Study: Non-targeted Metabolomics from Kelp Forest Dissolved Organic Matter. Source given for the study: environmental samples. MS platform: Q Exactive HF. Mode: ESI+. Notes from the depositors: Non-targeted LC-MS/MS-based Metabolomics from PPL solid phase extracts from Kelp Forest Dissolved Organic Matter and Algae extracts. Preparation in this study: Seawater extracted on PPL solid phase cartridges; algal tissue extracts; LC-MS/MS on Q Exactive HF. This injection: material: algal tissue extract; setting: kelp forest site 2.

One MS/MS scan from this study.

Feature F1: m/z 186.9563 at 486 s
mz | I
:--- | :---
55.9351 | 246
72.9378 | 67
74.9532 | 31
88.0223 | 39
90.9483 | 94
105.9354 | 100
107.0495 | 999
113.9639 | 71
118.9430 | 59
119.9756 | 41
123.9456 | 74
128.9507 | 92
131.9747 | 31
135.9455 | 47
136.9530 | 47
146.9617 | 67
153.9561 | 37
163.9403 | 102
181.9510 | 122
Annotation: Reads as inorganic or metal-containing ion.
